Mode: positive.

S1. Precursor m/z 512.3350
> {60.081, 7%} C3H10N+
> {86.097, 23%} C5H12N+
> {104.107, 95%} C5H14NO+
> {105.111, 2%}
> {125.000, 7%} C2H6O4P+
> {184.074, 100%} C5H15NO4P+
> {494.327, 5%} C24H49NO7P+ (loss of H2O)
> {512.339, 10%} C24H51NO8P+ precursor
Result: A weak lead: LPC 16:0;O, C24H50NO8P, [M+H]+. (p = 0.99). RT 5.1 min.

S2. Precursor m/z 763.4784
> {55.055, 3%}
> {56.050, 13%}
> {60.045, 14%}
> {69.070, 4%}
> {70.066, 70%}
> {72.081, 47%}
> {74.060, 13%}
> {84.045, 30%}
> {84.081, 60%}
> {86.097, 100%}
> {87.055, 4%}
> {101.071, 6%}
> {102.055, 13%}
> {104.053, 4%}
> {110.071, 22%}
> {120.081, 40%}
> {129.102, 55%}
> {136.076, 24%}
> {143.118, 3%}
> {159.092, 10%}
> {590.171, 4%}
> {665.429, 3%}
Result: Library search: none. Formula: undetermined. Fragments with one fitting formula: 159.092 C10H11N2+, 136.076 C8H10NO+, 129.102 C6H13N2O+, 120.081 C8H10N+, 110.071 C5H8N3+, 102.055 C4H8NO2+, 101.071 C4H9N2O+, 86.097 C5H12N+, 84.081 C5H10N+, 84.045 C4H6NO+, 74.060 C3H8NO+, 72.081 C4H10N+, 70.066 C4H8N+, 60.045 C2H6NO+, 56.050 C3H6N+. Often a marker: 136.076 (tyrosine immonium), 120.081 (phenylalanine immonium), 110.071 (histidine immonium); isomers are possible. RT 4.5 min.

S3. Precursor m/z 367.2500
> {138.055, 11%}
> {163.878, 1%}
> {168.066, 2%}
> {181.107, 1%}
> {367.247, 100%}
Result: Tentative composition C21H35O5+. A better scan would help confirm this. RT 5.1 min.

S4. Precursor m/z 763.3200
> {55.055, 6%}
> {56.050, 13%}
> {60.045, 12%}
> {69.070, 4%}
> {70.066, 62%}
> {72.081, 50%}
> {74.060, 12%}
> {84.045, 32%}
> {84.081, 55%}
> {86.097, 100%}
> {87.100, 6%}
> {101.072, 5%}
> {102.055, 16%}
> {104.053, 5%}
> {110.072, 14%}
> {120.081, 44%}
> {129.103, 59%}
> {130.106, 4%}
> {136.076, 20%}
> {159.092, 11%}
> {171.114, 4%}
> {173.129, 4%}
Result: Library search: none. Formula: undetermined. Fragments with one fitting formula: 159.092 C10H11N2+, 136.076 C8H10NO+, 129.103 C6H13N2O+, 120.081 C8H10N+, 110.072 C5H8N3+, 102.055 C4H8NO2+, 101.072 C4H9N2O+, 86.097 C5H12N+, 84.081 C5H10N+, 84.045 C4H6NO+, 74.060 C3H8NO+, 72.081 C4H10N+, 70.066 C4H8N+, 60.045 C2H6NO+, 56.050 C3H6N+, 55.055 C4H7+. Often a marker: 136.076 (tyrosine immonium), 120.081 (phenylalanine immonium), 86.097 (leucine or isoleucine immonium); isomers are possible. RT 4.4 min.

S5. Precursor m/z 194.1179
> {58.066, 19%} C3H8N+
> {58.961, 1%}
> {98.053, 1%}
> {107.050, 4%} C7H7O+ (loss of C4H9NO)
> {118.125, 1%}
> {135.044, 69%} C8H7O2+ (loss of C3H9N)
> {168.049, 1%}
> {170.914, 2%}
> {188.926, 7%}
> {194.118, 100%} C11H16NO2+ precursor
Result: Tentatively (4-carboxyphenyl)methyl-trimethylazanium, C[N+](C)(C)Cc1ccc(C(=O)O)cc1 (C11H16NO2, [M]+). (p = 0.57). RT 4.3 min.
Ranked candidates for C11H16NO2 [M]+: (4-carboxyphenyl)methyl-trimethylazanium, C[N+](C)(C)Cc1ccc(C(=O)O)cc1 (57%) | (3-carboxyphenyl)methyl-trimethylazanium, C[N+](C)(C)Cc1cccc(C(=O)O)c1 (6%) | something else (37%)

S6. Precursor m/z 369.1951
> {81.039, 5%}
> {175.039, 7%} C10H7O3+
> {207.065, 7%} C9H9N3O3+•
> {213.080, 7%}
> {229.075, 50%} C8H13N4O2S+
> {241.113, 10%} C10H17N4OS+
> {247.086, 26%} C8H15N4O3S+
> {251.095, 10%}
> {269.106, 68%} C11H17N4O2S+
> {278.824, 7%}
> {287.117, 8%} C11H19N4O3S+ (loss of C6H10)
> {333.175, 29%} C17H25N4OS+ (loss of 2 H2O)
> {351.186, 47%} C17H27N4O2S+ (loss of H2O)
> {352.187, 6%}
> {369.196, 100%} C17H29N4O3S+ precursor
Result: Tentative composition C17H29N4O3S+. A better scan would help confirm this. (p = 0.68). RT 4.4 min.

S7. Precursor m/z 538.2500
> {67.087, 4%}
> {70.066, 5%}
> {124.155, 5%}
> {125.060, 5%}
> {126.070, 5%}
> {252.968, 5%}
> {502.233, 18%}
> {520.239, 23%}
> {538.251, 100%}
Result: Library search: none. Formula: undetermined. Precursor loses H2O to 520.239. Fragments with one fitting formula: 125.060 C7H9O2+, 70.066 C4H8N+. Often a marker: 70.066 (proline immonium); isomers are possible. RT 4.6 min.

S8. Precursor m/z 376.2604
> {57.071, 12%} C4H9+ (*C(C)(C)C)
> {209.129, 9%} C11H17N2O2+
> {210.113, 1%} C11H16NO3+
> {218.129, 2%} C12H16N3O+
> {219.114, 1%} C12H15N2O2+
> {275.175, 4%} C16H23N2O2+ (*c1cc(NC(=O)C(C)(C)C)cc(NC(=O)C(C)(C)C)c1)
> {292.203, 6%} C16H26N3O2+ (*Nc1cc(NC(=O)C(C)(C)C)cc(NC(=O)C(C)(C)C)c1)
> {293.186, 8%} C16H25N2O3+ (loss of C5H9N)
> {302.187, 15%} C17H24N3O2+ (loss of C4H10O)
> {358.249, 1%} C21H32N3O2+ (loss of H2O)
> {376.261, 100%} C21H34N3O3+ precursor
Result: [M+H]+ of C21H33N3O3, probably CC(C)(C)C(=O)Nc1cc(NC(=O)C(C)(C)C)cc(NC(=O)C(C)(C)C)c1. Likely class: Benzene and substituted derivatives. (p = 0.74). RT 5.3 min.
Ranked candidates for C21H33N3O3 [M+H]+: CC(C)(C)C(=O)Nc1cc(NC(=O)C(C)(C)C)cc(NC(=O)C(C)(C)C)c1 (74%) | something else (26%)

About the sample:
Organism or sample type: Mus musculus
Acquired on: Q Exactive
Preparation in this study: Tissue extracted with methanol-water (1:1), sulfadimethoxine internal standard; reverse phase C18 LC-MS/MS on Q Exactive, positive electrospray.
Sample: material: stomach; method: reverse phase C18, positive ESI, Q Exactive; extract: methanol-water (1:1)
Title: ABX 3D Mouse Plates 1-16
